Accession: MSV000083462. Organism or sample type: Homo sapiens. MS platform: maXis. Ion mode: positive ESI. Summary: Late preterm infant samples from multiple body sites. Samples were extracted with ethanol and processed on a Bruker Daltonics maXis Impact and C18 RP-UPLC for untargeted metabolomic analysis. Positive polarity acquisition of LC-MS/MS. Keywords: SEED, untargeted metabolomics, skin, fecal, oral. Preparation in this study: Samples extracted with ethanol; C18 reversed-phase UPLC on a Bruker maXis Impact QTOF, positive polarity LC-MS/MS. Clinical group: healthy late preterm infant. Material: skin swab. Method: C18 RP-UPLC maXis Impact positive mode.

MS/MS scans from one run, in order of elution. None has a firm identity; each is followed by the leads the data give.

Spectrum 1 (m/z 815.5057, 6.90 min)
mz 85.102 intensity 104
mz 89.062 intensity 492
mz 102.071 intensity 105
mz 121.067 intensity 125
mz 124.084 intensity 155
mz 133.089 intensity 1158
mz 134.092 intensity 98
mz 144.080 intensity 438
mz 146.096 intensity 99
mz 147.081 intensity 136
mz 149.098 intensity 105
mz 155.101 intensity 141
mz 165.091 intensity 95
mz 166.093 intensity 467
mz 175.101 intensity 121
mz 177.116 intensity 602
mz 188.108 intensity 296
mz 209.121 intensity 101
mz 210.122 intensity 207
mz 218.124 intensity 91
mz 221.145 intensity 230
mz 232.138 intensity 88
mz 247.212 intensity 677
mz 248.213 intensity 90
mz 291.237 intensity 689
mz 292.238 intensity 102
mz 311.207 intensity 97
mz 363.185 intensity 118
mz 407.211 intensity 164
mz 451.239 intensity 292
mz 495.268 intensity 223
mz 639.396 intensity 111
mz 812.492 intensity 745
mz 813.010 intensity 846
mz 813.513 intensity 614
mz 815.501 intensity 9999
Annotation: Fragments with one fitting formula: 85.102 C6H13+.

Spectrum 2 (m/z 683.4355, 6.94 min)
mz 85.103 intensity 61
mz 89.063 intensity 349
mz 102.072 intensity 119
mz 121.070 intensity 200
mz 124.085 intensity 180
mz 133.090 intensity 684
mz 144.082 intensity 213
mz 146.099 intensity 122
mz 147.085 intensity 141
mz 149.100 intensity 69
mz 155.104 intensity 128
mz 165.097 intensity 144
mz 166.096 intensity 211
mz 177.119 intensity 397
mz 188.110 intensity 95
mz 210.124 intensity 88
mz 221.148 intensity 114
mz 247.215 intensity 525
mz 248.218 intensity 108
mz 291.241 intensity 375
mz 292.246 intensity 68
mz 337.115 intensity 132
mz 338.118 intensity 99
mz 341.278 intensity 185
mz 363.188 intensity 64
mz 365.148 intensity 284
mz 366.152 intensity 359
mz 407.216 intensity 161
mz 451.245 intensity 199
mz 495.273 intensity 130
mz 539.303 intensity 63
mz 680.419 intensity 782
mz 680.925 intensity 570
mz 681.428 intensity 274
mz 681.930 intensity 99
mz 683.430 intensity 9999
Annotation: Tentative composition C35H64NaO11+. A better scan would help confirm this.

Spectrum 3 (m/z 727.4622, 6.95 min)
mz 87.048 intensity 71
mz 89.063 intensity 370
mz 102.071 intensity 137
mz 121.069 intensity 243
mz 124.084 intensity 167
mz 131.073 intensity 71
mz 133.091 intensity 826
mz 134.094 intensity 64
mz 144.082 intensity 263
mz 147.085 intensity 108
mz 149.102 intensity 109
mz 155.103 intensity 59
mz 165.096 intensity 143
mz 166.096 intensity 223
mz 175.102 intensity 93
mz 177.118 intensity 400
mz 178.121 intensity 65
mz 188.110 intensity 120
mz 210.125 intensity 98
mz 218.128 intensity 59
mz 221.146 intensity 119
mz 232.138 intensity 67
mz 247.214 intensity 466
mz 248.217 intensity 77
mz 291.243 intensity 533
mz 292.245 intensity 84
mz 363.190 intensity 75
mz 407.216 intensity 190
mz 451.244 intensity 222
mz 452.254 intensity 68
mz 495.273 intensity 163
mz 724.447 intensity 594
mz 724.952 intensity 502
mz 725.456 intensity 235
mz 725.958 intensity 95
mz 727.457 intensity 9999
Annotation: Tentative composition C37H68NaO12+. Another ion of the same compound would help confirm this.

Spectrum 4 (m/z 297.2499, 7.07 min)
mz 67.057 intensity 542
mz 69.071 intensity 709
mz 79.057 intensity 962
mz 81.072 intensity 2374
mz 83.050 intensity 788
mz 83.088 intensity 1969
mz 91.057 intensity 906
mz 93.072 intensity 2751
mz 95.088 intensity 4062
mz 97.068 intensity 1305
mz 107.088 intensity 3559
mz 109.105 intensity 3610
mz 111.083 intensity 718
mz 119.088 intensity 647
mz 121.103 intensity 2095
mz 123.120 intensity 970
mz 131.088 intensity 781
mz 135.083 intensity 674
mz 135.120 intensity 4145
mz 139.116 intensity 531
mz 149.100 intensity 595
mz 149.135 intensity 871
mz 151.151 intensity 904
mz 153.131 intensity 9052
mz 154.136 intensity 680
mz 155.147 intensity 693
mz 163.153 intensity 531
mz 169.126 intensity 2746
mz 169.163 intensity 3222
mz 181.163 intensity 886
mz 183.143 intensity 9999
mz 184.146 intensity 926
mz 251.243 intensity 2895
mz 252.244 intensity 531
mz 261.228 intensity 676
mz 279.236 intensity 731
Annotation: Precursor loses CH2O2 to 251.243. Fragments with one fitting formula: 93.072 C7H9+, 69.071 C5H9+.

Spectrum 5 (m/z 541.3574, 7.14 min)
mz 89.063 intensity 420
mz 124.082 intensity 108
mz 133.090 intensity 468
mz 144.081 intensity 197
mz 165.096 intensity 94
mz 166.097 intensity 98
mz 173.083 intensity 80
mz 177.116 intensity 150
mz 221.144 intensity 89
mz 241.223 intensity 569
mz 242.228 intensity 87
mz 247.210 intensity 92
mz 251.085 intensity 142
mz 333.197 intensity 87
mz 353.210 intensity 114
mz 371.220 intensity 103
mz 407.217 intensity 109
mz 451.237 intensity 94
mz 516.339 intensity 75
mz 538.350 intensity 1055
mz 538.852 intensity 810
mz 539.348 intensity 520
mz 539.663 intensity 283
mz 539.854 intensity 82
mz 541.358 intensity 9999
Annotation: Tentative composition C26H53O11+. This spectrum alone may not be enough to confirm it.

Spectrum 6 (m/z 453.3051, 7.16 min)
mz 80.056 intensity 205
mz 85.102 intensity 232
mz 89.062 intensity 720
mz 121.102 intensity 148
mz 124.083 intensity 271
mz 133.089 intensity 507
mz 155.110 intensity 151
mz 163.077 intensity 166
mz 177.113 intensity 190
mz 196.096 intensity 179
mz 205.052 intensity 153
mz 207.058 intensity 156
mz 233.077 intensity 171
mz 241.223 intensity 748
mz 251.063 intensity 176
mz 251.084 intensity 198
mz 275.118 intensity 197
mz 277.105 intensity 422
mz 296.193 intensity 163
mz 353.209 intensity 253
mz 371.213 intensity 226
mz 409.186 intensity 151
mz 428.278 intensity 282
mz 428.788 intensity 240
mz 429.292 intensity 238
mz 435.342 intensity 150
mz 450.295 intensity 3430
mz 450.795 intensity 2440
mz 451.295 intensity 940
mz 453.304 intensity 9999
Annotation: Fragments with one fitting formula: 89.062 C4H9O2+, 85.102 C6H13+.

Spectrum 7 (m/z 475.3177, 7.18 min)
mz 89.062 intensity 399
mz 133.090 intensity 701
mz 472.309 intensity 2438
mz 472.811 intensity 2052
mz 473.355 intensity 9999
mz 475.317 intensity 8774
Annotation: Tentative composition C27H43N2O5+. This spectrum alone may not be enough to confirm it. Some main peaks are unassigned, so the spectrum may be mixed.

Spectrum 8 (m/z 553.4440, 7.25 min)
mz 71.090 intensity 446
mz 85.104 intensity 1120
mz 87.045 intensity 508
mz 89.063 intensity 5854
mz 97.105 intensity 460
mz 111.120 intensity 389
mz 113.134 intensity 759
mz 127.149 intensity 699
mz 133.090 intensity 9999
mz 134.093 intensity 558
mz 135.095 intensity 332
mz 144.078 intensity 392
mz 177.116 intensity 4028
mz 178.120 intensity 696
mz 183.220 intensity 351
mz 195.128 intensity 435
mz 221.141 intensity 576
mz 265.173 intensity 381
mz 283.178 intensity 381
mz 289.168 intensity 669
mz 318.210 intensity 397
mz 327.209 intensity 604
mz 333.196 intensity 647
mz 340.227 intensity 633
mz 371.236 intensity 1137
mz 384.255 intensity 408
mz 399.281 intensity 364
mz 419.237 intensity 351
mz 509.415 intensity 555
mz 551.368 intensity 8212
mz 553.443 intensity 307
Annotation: Tentative composition C28H61N2O8+. Another ion of the same compound would help confirm this.

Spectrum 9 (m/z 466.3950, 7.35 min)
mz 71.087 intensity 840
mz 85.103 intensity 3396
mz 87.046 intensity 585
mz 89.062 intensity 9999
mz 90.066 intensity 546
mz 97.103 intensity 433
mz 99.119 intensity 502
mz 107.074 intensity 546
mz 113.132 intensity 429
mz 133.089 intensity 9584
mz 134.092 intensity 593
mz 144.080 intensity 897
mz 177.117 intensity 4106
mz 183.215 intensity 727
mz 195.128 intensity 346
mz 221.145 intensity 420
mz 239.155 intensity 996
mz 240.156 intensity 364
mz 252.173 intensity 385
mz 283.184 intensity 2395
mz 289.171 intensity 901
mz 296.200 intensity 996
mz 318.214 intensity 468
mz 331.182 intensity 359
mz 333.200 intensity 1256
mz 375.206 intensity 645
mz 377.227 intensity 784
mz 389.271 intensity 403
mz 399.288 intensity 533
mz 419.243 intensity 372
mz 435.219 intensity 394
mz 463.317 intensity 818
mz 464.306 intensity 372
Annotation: Fragments with one fitting formula: 99.119 C7H15+, 85.103 C6H13+, 71.087 C5H11+.

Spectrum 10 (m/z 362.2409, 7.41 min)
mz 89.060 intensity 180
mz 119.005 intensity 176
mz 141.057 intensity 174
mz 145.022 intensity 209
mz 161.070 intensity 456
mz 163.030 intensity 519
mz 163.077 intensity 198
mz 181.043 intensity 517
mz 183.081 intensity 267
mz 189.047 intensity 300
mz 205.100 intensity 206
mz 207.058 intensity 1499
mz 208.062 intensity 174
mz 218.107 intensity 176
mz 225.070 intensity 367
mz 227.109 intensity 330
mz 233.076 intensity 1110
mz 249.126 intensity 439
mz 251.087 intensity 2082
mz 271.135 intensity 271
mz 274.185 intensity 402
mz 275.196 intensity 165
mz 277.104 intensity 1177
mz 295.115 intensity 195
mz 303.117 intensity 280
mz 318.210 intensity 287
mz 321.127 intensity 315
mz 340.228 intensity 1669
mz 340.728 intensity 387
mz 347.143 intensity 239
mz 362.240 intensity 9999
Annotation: Reads as calcium adduct ion (CaC17H39N2OCl+).

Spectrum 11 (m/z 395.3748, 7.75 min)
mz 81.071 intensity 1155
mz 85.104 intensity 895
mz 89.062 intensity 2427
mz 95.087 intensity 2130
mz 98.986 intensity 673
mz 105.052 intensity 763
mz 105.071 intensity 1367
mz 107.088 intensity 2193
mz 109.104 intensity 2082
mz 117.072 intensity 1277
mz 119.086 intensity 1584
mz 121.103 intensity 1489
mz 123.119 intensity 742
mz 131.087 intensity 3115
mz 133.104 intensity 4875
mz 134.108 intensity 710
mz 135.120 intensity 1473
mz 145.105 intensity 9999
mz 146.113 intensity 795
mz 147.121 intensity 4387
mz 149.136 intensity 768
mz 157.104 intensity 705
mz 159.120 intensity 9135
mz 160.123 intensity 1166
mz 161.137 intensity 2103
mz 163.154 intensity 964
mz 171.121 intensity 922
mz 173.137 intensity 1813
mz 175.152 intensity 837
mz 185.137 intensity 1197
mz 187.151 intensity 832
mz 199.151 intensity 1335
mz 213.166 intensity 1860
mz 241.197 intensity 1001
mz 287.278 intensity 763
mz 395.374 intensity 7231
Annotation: Fragments with one fitting formula: 163.154 C6H19N4O+, 121.103 C9H13+, 95.087 C7H11+, 81.071 C6H9+.

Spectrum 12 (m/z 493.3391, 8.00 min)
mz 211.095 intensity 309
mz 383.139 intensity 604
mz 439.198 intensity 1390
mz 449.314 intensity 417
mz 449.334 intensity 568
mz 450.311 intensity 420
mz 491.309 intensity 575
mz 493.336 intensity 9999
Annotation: Tentative composition C29H46N2NaO3+. Another ion of the same compound would help confirm this.

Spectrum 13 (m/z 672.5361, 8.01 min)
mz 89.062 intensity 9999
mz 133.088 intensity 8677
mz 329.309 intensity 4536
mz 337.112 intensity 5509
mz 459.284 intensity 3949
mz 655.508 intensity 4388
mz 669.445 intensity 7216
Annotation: Tentative composition C38H74NO8+. A better scan would help confirm this.

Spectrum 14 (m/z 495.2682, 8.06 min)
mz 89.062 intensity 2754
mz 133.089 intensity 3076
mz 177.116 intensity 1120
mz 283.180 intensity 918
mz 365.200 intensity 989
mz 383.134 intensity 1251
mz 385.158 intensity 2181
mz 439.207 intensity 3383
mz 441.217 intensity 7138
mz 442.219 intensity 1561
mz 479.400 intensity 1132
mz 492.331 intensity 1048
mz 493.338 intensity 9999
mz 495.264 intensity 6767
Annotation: Tentative composition C30H40O4P+. A better scan would help confirm this.

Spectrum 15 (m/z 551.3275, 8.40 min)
mz 337.110 intensity 215
mz 338.116 intensity 213 C20H17FNO3+
mz 421.185 intensity 440 C26H26FO4+
mz 449.257 intensity 652
mz 450.252 intensity 188
mz 451.274 intensity 513
mz 452.272 intensity 330
mz 477.258 intensity 1127 C29H34FN2O3+
mz 478.269 intensity 257
mz 495.264 intensity 462 C29H36FN2O4+
mz 549.312 intensity 423
mz 549.379 intensity 208
mz 551.327 intensity 9999 C33H44FN2O4+ (precursor)
Annotation: Tentative composition C33H44FN2O4+. A better scan would help confirm this.
Candidates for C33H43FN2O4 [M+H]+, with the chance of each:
  Cc1nc2c(cc(C3CCC(C)(C)CC3)n2C)c(-c2cc(F)c3c(c2C)CCCO3)c1C(OC(C)(C)C)C(=O)O: 0.27
  other: 0.73

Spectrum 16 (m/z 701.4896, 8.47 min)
mz 117.091 intensity 598 C6H13O2+
mz 337.113 intensity 876
mz 365.142 intensity 1839
mz 699.462 intensity 479
mz 699.517 intensity 954
mz 701.491 intensity 9999 C36H70NaO11+ (precursor)
Annotation: [M+Na]+ of C36H70O11; a weak lead is CCCCCCCCC=CCCCCCCCC(=O)OCCOCCOCCOCCOCCOCCOCCOCCOCCO or something close to it. A better scan would help confirm this.
Candidates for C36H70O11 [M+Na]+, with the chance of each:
  CCCCCCCCC=CCCCCCCCC(=O)OCCOCCOCCOCCOCCOCCOCCOCCOCCO: 0.51
  other: 0.49
